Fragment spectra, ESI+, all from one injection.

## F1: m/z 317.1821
70.065:31[C4H8N+] 75.058:35 84.045:59[C4H6NO+] 86.097:64[C5H12N+] 87.065:27 96.044:35[C5H6NO+] 121.062:29[C3H9N2O3+] 124.039:39[C6H6NO2+] 138.086:21 141.064:78 141.098:26 152.034:100[C7H6NO3+] 157.077:25[C10H9N2+] 158.086:23 166.084:58 169.060:76[C7H9N2O3+] 175.120:51[C6H15N4O2+] 183.063:27[C7H9N3O3+•] 185.108:21[C12H13N2+] 186.090:51 197.087:29[C4H13N4O5+] 212.090:26 236.068:36 243.126:21 254.153:26 283.124:41 299.080:48 317.186:35
Assignment: C13H25N4O5+; most likely C13H24N4O5 as [M+H]+. No structure assigned. Class: Carboxylic acids and derivatives. A better scan would help confirm this. tR 2.3 min.

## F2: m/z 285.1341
56.052:6 77.038:4[C6H5+] 81.047:13 82.054:21 83.062:20[C4H7N2+] 91.054:4[C7H7+] 93.044:13[C5H5N2+] 95.060:3[C5H7N2+] 103.054:9[C8H7+] 110.071:79[C5H8N3+] 120.058:4 120.081:42[C8H10N+] 130.065:8[C9H8N+] 133.063:4 138.068:5 142.124:5 159.096:3 166.061:14[C7H8N3O2+] 167.079:3 195.091:8[C13H11N2+ (loss of C2H6N2O2)] 212.118:58[C13H14N3+ (loss of C2H3NO2)] 224.122:9 239.126:3 239.139:4 240.114:5[C14H14N3O+ (loss of CH3NO)] 257.137:24 268.109:17[C15H14N3O2+ (loss of NH3)] 285.135:100[C15H17N4O2+ (precursor)]
Assignment: [M+H]+ of C15H16N4O2; a weak lead is CYCLO(-HIS-PHE), O=C1NC(Cc2cnc[nH]2)C(=O)NC1Cc1ccccc1 or something close to it. Class: Carboxylic acids and derivatives. tR 2.4 min.
Structure candidates, most likely first: CYCLO(-HIS-PHE), O=C1NC(Cc2cnc[nH]2)C(=O)NC1Cc1ccccc1 as [M+H]+ (69%); Phe-his, NC(Cc1ccccc1)C(=O)NC(Cc1cnc[nH]1)C(=O)O as [M+H-H2O]+ (9%); something else (22%)

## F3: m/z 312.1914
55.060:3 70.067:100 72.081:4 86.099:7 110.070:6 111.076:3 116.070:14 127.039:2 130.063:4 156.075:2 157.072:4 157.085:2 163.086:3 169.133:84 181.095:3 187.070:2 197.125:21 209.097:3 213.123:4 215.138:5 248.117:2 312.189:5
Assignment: Ion formula C15H26N3O4+; adduct and structure open. Some main peaks are unassigned, so the spectrum may be mixed. tR 2.4 min.

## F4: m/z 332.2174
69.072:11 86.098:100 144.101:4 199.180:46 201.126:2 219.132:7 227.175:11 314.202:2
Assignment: Ion formula C15H30N3O5+; adduct and structure open. A better scan would help confirm this. tR 2.4 min.

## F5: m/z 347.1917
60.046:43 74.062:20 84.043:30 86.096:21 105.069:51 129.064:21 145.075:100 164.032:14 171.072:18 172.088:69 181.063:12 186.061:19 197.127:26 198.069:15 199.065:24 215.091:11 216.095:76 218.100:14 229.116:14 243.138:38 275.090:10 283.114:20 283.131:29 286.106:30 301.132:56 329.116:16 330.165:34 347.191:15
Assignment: Neutral losses: NH3 to 330.165. By mass alone: 86.096 C5H12N+. tR 2.4 min.

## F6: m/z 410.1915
69.070:3 84.083:4 86.097:26[C5H12N+] 91.056:15 119.049:8[C8H7O+] 132.081:9[C9H10N+] 136.076:100[C8H10NO+] 149.024:6[C8H5O3+] 178.084:21 182.086:4 187.141:3 188.070:5[C11H10NO2+] 204.130:5 214.079:4 232.076:6[C16H10NO+] 233.160:3 234.157:6 247.121:9[C17H15N2+] 247.136:7 249.160:68[C14H21N2O2+] 251.077:3 260.082:3 277.146:7 277.164:7[C13H25O6+] 278.083:5[C17H12NO3+] 290.122:7[C12H20NO7+] 374.187:4 392.129:8
Assignment: C19H28N3O7+; most likely C19H27N3O7 as [M+H]+. No structure assigned. tR 2.4 min.
Structure candidates for C19H27N3O7 [M+H]+, most likely first: Tyr-Leu-Asp, CC(C)CC(NC(=O)C(N)Cc1ccc(O)cc1)C(=O)NC(CC(=O)O)C(=O)O (18%); Leu-Tyr-Asp, CC(C)CC(N)C(=O)NC(Cc1ccc(O)cc1)C(=O)NC(CC(=O)O)C(=O)O (11%); Tyr-Asp-Leu, CC(C)CC(NC(=O)C(CC(=O)O)NC(=O)C(N)Cc1ccc(O)cc1)C(=O)O (9%); Tyr-Ile-Asp, CCC(C)C(NC(=O)C(N)Cc1ccc(O)cc1)C(=O)NC(CC(=O)O)C(=O)O (8%); Ile-Tyr-Asp, CCC(C)C(N)C(=O)NC(Cc1ccc(O)cc1)C(=O)NC(CC(=O)O)C(=O)O (6%); something else (48%)

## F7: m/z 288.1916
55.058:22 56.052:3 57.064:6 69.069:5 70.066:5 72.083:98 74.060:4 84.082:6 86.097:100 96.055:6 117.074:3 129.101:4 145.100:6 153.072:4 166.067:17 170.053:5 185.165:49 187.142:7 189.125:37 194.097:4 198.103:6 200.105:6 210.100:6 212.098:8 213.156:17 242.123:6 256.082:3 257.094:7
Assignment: By mass alone: 86.097 C5H12N+, 84.082 C5H10N+, 70.066 C4H8N+. tR 2.4 min.

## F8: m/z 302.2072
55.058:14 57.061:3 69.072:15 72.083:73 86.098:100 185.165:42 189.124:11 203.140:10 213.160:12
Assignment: Ion formula C14H28N3O4+; adduct and structure open. A better scan would help confirm this. tR 2.4 min.

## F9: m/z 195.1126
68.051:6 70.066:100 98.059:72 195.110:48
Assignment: Ion formula C10H15N2O2+; adduct and structure open. A better scan would help confirm this. tR 2.4 min.

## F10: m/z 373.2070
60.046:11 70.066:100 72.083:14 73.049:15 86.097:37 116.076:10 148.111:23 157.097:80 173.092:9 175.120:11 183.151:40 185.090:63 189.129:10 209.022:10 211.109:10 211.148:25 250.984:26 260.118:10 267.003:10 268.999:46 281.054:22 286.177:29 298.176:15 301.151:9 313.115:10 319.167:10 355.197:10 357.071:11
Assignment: Tentative composition C16H29N4O6+. Another ion of the same compound would help confirm this. tR 2.4 min.

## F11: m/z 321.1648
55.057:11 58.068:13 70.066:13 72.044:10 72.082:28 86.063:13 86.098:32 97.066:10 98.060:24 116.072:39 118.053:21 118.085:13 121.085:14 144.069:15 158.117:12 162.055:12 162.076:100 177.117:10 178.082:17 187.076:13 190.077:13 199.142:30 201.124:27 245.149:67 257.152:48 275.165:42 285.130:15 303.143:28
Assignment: Neutral losses: C8H13NO5 to 118.085. By mass alone: 121.085 C5H13O3+, 116.072 C5H10NO2+, 97.066 C6H9O+, 72.044 C3H6NO+, 70.066 C4H8N+. tR 2.5 min.

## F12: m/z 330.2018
56.053:4 69.072:10 70.067:60 74.062:18 86.098:100[C5H12N+] 114.055:3 116.071:99[C5H10NO2+] 125.107:6[C7H13N2+] 134.093:2 135.101:4 142.088:4 142.123:47[C8H16NO+] 152.107:14[C9H14NO+] 169.135:5 181.099:5 187.144:55[C9H19N2O2+] 199.106:9 215.139:31[C10H19N2O3+] 217.119:47[C9H17N2O4+] 227.104:15[C10H15N2O4+] 312.194:4 330.201:3[C15H28N3O5+ (precursor)]
Assignment: [M+H]+ of C15H27N3O5; a weak lead is Ile-Thr-Pro, CCC(C)C(N)C(=O)NC(C(=O)N1CCCC1C(=O)O)C(C)O or something close to it. Class: Carboxylic acids and derivatives. tR 2.5 min.
Structure candidates for C15H27N3O5 [M+H]+, most likely first: Ile-Thr-Pro, CCC(C)C(N)C(=O)NC(C(=O)N1CCCC1C(=O)O)C(C)O (25%); Leu-Thr-Pro, CC(C)CC(N)C(=O)NC(C(=O)N1CCCC1C(=O)O)C(C)O (13%); something else (62%)

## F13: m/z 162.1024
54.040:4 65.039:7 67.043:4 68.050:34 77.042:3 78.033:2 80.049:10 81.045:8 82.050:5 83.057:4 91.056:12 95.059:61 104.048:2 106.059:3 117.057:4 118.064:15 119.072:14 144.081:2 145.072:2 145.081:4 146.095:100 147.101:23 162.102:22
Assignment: C9H12N3+; most likely C9H11N3 as [M+H]+. No structure assigned. tR 2.5 min.

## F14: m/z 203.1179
55.060:2 70.067:2 72.082:6[C4H10N+] 77.039:10[C6H5+] 86.096:12 89.041:7 90.045:5 91.056:7 104.048:12[C7H6N+ (loss of C5H9NO)] 105.070:4 115.055:35[C9H7+ (loss of C3H8N2O)] 116.051:10 117.058:32[C8H7N+•] 118.066:10[C8H8N+ (loss of C4H7NO)] 130.063:10 131.075:3 132.043:48[C8H6NO+ (loss of C4H9N)] 132.081:53[C9H10N+ (loss of C3H5NO)] 133.066:2 140.049:17[C10H6N+ (loss of C2H9NO)] 141.059:3 142.064:57[C10H8N+ (loss of C2H7NO)] 143.072:3 158.093:10 159.071:3 160.075:100[C10H10NO+ (loss of C2H5N)] 186.086:3 203.117:27[C12H15N2O+ (precursor)]
Assignment: [M+H]+ of C12H14N2O; a weak lead is 2'-methylspiro[1H-indole-3,3'-pyrrolidine]-2-one, CC1NCCC12C(=O)Nc1ccccc12 or something close to it. tR 2.5 min.
Structure candidates for C12H14N2O [M+H]+, most likely first: 2'-methylspiro[1H-indole-3,3'-pyrrolidine]-2-one, CC1NCCC12C(=O)Nc1ccccc12 (27%); something else (73%)

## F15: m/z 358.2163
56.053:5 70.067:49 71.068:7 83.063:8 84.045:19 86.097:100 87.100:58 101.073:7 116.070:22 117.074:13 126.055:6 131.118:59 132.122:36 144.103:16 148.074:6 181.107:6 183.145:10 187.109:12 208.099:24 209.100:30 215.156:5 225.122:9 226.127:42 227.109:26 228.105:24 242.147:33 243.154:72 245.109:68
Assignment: Ion formula C16H29N4O5+; adduct and structure open. What was isolated is the M+1 isotope of that ion. tR 2.5 min.

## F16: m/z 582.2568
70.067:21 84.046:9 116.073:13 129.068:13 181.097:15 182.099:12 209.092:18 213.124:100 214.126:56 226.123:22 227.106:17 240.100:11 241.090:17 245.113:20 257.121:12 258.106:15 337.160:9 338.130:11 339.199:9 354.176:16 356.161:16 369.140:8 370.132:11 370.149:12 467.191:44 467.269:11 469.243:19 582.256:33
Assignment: Tentative composition C25H37N6O10+. What was isolated is the M+1 isotope of that ion. tR 2.5 min.

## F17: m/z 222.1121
65.041:5 77.040:17 79.055:11[C6H7+] 91.056:43 93.065:3 103.054:20[C8H7+] 104.048:11 105.070:7[C8H9+] 107.051:5 115.055:8[C9H7+] 116.070:3 117.058:23[C8H7N+•] 118.065:42[C8H8N+] 119.073:68[C8H9N+•] 128.061:5 129.069:10[C10H9+ (loss of C2H7NO3)] 130.065:19[C9H8N+ (loss of C3H8O3)] 131.083:4 132.080:7 141.074:3 143.073:39[C10H9N+•] 148.109:3 156.077:6 158.096:86[C11H12N+ (loss of CH2O2 + H2O)] 162.090:4 176.107:100[C11H14NO+ (loss of CH2O2)] 204.096:4 222.110:11
Assignment: [M+H]+ of C12H15NO3; best candidate, uncertain: 2-(2-oxopropylamino)-3-phenylpropanoic acid, CC(=O)CNC(Cc1ccccc1)C(=O)O. Class: Carboxylic acids and derivatives. tR 2.5 min.
Structure candidates for C12H15NO3 [M+H]+, most likely first: 2-(2-oxopropylamino)-3-phenylpropanoic acid, CC(=O)CNC(Cc1ccccc1)C(=O)O (63%); something else (37%)

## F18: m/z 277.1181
68.054:6 70.067:63 72.084:5 77.040:11 86.098:6 89.041:5 98.061:15[C5H8NO+] 105.036:4 106.061:8 107.049:17[C7H7O+] 110.073:5 113.069:10 123.044:52[C7H7O2+] 130.067:10 135.043:32[C8H7O2+] 136.079:4 137.065:5 152.071:100[C8H10NO2+] 153.068:10 154.074:21 155.082:16[C7H11N2O2+] 160.077:5[C10H10NO+] 162.052:4 163.039:8[C9H7O3+] 185.069:6 204.107:8 231.115:7 277.115:47
Assignment: [M+H]+ of C14H16N2O4; a weak lead is JS-3, O=C1NC(Cc2ccc(O)c(O)c2)C(=O)N2CCCC12 or something close to it. Class: Carboxylic acids and derivatives. tR 2.5 min.
Structure candidates for C14H16N2O4 [M+H]+, most likely first: JS-3, O=C1NC(Cc2ccc(O)c(O)c2)C(=O)N2CCCC12 (60%); something else (40%)

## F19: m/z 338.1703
55.058:14 57.059:4 72.083:81 86.098:16 91.055:12[C7H7+] 95.053:4 119.051:19 121.061:4[C3H9N2O3+] 123.044:14[C7H7O2+] 132.103:3 134.005:4 135.083:4 136.075:100[C8H10NO+] 147.044:16[C9H7O2+] 157.096:22[C7H13N2O2+] 165.054:62[C9H9O3+] 176.072:3 182.081:72[C9H12NO3+] 193.098:41[C10H13N2O2+] 221.091:3 223.004:3 225.106:6 239.104:58[C11H15N2O4+ (loss of C5H9NO)] 293.140:5 302.156:5 320.101:4 320.157:11 338.166:8
Assignment: [M+H]+ of C16H23N3O5; a weak lead is Val-Gly-Tyr, CC(C)C(N)C(=O)NCC(=O)NC(Cc1ccc(O)cc1)C(=O)O or something close to it. Class: Polypeptides. tR 2.5 min.
Structure candidates for C16H23N3O5 [M+H]+, most likely first: Val-Gly-Tyr, CC(C)C(N)C(=O)NCC(=O)NC(Cc1ccc(O)cc1)C(=O)O (63%); something else (37%)

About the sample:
Source given for the study: vinegar
MS platform: Agilent 5977B,  TripleTOF5600
Material: commercial vinegar
Data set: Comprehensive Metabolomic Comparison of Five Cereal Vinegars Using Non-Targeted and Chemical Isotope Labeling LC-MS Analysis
Keywords: GC-MS, LC-MS
Repository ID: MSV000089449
